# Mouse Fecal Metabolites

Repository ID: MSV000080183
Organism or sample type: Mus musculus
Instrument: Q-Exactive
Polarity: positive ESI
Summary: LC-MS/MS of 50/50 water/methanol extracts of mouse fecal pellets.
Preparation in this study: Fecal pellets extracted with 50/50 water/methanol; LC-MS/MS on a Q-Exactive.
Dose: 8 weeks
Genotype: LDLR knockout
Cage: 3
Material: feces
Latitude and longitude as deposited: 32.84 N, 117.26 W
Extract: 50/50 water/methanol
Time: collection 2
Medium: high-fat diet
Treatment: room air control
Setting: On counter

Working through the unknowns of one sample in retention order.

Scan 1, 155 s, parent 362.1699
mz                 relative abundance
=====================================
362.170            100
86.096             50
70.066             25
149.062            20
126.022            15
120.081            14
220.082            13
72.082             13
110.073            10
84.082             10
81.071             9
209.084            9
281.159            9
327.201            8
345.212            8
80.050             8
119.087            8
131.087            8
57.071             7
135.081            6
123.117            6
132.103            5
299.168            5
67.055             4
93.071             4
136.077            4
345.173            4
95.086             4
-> Low-mass fragments fit 135.081 C9H11O+, 123.117 C9H15+, 120.081 C8H10N+, 95.086 C7H11+, 93.071 C7H9+, 86.096 C5H12N+, 84.082 C5H10N+, 81.071 C6H9+, 80.050 C5H6N+, 72.082 C4H10N+, 70.066 C4H8N+, 67.055 C5H7+, 57.071 C4H9+. Commonly read as 120.081 (phenylalanine immonium), 86.096 (leucine or isoleucine immonium), 84.082 (lysine or pipecolate immonium), though other structures fit.

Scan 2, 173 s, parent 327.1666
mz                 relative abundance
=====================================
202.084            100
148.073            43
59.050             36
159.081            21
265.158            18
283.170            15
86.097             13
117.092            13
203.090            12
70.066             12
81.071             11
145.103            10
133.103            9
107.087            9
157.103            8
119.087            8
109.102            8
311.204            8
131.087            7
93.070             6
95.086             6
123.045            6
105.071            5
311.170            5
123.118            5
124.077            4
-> Low-mass fragments fit 123.045 C7H7O2+, 109.102 C8H13+, 107.087 C8H11+, 105.071 C8H9+, 95.086 C7H11+, 93.070 C7H9+, 86.097 C5H12N+, 81.071 C6H9+, 70.066 C4H8N+, 59.050 C3H7O+.

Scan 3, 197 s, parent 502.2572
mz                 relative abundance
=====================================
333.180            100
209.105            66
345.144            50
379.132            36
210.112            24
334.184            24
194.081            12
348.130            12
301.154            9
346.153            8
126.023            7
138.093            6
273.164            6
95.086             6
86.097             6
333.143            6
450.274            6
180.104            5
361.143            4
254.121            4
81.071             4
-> Low-mass fragments fit 95.086 C7H11+, 86.097 C5H12N+.
